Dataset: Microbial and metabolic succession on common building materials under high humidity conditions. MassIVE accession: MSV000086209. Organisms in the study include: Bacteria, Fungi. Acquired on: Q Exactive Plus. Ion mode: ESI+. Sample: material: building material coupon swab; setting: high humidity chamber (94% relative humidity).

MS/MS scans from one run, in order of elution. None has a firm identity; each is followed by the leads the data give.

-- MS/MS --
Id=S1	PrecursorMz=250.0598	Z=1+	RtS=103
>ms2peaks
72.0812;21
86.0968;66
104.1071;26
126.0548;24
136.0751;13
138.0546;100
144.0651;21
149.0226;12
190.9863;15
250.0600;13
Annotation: Tentative composition C7H18KNO4P+. This ion alone may not settle the call.

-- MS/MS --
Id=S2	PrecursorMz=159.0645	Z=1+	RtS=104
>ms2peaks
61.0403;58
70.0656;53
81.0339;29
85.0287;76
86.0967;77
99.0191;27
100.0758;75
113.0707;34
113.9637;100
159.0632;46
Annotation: Fragments with one fitting formula: 113.0707 C5H9N2O+, 99.0191 C3H3N2O2+, 85.0287 C4H5O2+, 81.0339 C5H5O+.

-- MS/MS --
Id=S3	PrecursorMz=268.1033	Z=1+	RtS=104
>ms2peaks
56.0503;5 = C3H6N+
74.0606;9 = C3H8NO+
102.0551;28 = C4H8NO2+
120.0805;6 = C8H10N+
136.0615;63 = C5H6N5+
137.0455;100 = C5H5N4O+
167.0560;25 = C6H7N4O2+
177.0068;11
223.1230;6
268.1032;13 = C10H14N5O4+ (precursor)
Annotation: [M+H]+ of C10H13N5O4; best candidate, uncertain: Adenosine, Nc1ncnc2c1ncn2C1OC(CO)C(O)C1O.
Ranked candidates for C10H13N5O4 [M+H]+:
- Adenosine, Nc1ncnc2c1ncn2C1OC(CO)C(O)C1O 0.60
- none of these 0.40

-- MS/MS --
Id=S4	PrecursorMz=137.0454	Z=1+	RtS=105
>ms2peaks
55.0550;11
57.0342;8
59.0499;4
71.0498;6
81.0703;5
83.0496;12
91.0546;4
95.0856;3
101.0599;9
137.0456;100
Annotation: Tentative composition C5H5N4O+. This scan alone may not settle the call.

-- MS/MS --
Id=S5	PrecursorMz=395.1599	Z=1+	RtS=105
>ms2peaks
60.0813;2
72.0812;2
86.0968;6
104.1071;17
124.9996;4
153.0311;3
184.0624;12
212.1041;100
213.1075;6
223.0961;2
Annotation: Fragments with one fitting formula: 104.1071 C5H14NO+, 86.0968 C5H12N+.

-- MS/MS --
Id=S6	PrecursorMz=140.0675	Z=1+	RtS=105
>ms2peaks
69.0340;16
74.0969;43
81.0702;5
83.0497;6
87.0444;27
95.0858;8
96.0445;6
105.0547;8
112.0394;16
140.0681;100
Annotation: Fragments with one fitting formula: 96.0445 C5H6NO+, 95.0858 C7H11+, 87.0444 C4H7O2+, 81.0702 C6H9+.

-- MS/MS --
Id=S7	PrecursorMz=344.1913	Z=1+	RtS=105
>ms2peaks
70.0656;11 = C4H8N+
72.0814;43 = C4H10N+
104.1070;25 = C5H14NO+
114.1026;90 = C5H12N3+
118.0861;22 = C5H12NO2+
162.1123;15 = C7H16NO3+
184.0634;100 = C11H8N2O+•
186.0758;24 = C8H12NO4+
285.1441;18 = C13H21N2O5+
344.1916;97 = C14H26N5O5+ (precursor)
Annotation: Ion C14H26N5O5+, likely [M+H]+ of C14H25N5O5; structure open.
Ranked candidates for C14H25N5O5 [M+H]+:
- CC(C)C(NC(=O)C1OC1C(=O)O)C(=O)NCCCCNC(=N)N (in silico) 0.16
- none of these 0.84

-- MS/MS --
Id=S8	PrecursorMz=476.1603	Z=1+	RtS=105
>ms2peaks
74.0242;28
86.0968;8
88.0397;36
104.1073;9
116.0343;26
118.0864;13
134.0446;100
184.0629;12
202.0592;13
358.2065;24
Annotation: Fragments with one fitting formula: 118.0864 C5H12NO2+, 116.0343 C4H6NO3+, 104.1073 C5H14NO+, 88.0397 C3H6NO2+, 86.0968 C5H12N+, 74.0242 C2H4NO2+.

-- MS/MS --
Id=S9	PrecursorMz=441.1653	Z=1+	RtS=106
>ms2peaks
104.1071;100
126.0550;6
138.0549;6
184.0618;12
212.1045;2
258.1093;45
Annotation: Fragments with one fitting formula: 138.0549 C7H8NO2+, 126.0550 C6H8NO2+, 104.1071 C5H14NO+.

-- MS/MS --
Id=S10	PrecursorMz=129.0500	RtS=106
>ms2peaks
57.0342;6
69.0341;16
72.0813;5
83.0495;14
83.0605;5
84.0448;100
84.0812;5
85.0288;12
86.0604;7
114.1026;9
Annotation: Unknown.

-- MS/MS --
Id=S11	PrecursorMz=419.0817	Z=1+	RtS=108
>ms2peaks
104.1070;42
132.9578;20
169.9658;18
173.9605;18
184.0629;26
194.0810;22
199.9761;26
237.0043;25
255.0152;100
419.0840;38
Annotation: Fragments with one fitting formula: 104.1070 C5H14NO+.

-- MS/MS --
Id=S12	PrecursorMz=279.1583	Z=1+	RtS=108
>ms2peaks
57.0706;7 = C4H9+
104.1071;6
149.0230;100 = C8H5O3+
150.0262;5
162.1121;5
202.0592;10
221.0163;3
Annotation: Ion C16H23O4+, likely [M+H]+ of C16H22O4; structure open. This scan alone may not settle the call.
Ranked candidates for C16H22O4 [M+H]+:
- Dibutyl phthalate, CCCCOC(=O)c1ccccc1C(=O)OCCCC 0.30
- Diisobutyl phthalate, CC(C)COC(=O)c1ccccc1C(=O)OCC(C)C 0.06
- MEHP, CCCCC(CC)COC(=O)c1ccccc1C(=O)O 0.04
- Octyl hydrogen phthalate, CCCCCCCCOC(=O)c1ccccc1C(=O)O 0.03
- none of these 0.57

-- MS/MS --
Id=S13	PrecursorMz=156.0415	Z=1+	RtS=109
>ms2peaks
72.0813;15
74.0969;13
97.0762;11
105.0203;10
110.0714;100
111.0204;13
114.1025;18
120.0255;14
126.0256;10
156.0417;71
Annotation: Losses from the precursor: CH3NO to 111.0204. Fragments with one fitting formula: 72.0813 C4H10N+.

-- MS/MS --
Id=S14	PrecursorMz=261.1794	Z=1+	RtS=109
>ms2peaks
84.0448;9 = C4H6NO+
85.0288;35 = C4H5O2+
86.0967;12 = C5H12N+
104.1071;24 = C5H14NO+
118.0862;28 = C5H12NO2+
133.0606;12 = C4H9N2O3+
144.1016;100 = C7H14NO2+
201.0931;14
217.1657;12
243.1451;13
Annotation: Tentative composition C12H25N2O4+.

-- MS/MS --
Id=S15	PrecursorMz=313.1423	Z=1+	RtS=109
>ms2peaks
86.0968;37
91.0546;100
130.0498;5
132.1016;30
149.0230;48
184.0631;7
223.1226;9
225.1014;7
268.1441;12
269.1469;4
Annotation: Fragments with one fitting formula: 91.0546 C7H7+, 86.0968 C5H12N+.

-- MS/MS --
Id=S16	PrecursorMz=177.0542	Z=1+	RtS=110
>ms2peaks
61.0402;3
84.0448;22
100.0394;3
130.0497;13
130.0861;10
149.0230;100 = C8H5O3+
150.0263;6
157.0438;2
Annotation: Likely Monoethyl phthalate, CCOC(=O)c1ccccc1C(=O)O (C10H10O4, [M+H-H2O]+). This scan alone may not settle the call.
Ranked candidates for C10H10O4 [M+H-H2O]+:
- Monoethyl phthalate, CCOC(=O)c1ccccc1C(=O)O 0.71
- none of these 0.29

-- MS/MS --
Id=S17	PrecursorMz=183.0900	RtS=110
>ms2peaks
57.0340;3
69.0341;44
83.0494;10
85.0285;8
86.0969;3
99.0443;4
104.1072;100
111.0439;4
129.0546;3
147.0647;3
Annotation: Fragments with one fitting formula: 104.1072 C5H14NO+.

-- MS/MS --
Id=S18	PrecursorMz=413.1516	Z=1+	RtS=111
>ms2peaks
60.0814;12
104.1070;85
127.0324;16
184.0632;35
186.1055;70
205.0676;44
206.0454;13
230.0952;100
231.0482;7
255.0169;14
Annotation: Fragments with one fitting formula: 104.1070 C5H14NO+, 60.0814 C3H10N+.

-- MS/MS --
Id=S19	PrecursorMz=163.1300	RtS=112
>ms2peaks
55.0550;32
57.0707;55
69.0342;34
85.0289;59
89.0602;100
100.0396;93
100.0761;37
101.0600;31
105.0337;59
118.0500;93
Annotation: Fragments with one fitting formula: 89.0602 C4H9O2+.

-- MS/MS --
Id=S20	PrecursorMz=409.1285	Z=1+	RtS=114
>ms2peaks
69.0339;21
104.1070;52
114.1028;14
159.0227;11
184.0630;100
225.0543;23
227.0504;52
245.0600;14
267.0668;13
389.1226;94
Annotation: Losses from the precursor: HF to 389.1226. Fragments with one fitting formula: 104.1070 C5H14NO+, 69.0339 C4H5O+.

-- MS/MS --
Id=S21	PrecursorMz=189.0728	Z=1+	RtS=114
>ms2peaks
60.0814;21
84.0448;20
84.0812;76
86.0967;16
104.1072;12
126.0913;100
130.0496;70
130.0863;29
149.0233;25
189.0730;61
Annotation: Fragments with one fitting formula: 130.0496 C5H8NO3+.

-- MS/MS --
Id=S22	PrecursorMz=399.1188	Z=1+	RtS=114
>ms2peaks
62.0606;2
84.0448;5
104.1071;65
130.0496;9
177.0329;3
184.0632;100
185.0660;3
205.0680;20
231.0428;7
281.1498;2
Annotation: Fragments with one fitting formula: 130.0496 C5H8NO3+, 104.1071 C5H14NO+, 84.0448 C4H6NO+. Candidate ion formulas, none certain: C15H24N2NaO7S+ 0.14.

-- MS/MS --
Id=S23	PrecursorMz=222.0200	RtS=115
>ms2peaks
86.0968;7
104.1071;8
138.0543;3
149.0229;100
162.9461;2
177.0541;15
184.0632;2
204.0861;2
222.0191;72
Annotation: Unknown.

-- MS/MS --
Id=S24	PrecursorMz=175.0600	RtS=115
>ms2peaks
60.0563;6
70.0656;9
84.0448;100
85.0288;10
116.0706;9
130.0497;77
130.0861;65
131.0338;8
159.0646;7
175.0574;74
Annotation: Fragments with one fitting formula: 130.0497 C5H8NO3+, 85.0288 C4H5O2+, 84.0448 C4H6NO+, 70.0656 C4H8N+.

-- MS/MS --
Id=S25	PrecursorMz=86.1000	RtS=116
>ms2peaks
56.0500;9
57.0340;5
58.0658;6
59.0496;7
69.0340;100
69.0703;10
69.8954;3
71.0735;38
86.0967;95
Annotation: No confident match or formula.

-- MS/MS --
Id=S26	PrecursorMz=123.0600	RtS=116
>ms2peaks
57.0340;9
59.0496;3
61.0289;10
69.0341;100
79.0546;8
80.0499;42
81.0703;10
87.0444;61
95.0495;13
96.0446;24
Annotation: No confident match or formula.

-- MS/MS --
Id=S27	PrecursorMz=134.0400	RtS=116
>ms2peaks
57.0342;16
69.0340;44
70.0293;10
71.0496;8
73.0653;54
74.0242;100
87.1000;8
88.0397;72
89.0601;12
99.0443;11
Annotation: Fragments with one fitting formula: 89.0601 C4H9O2+, 73.0653 C4H9O+, 71.0496 C4H7O+, 70.0293 C3H4NO+, 57.0342 C3H5O+.

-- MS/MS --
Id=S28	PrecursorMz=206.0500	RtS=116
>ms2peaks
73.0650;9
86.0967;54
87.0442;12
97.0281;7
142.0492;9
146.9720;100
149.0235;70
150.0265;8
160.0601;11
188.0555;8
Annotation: Fragments with one fitting formula: 87.0442 C4H7O2+, 86.0967 C5H12N+, 73.0650 C4H9O+.

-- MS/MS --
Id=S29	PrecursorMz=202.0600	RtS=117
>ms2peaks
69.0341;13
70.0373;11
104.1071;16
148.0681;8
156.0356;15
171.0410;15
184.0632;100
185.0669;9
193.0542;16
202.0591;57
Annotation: Fragments with one fitting formula: 69.0341 C4H5O+.

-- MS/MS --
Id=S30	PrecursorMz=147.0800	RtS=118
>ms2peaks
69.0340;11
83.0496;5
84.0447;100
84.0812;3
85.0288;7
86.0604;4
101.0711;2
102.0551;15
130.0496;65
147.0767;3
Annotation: Tentative composition C10H11O+. May be an in-source fragment. Much of the strong signal is not assigned to this ion.
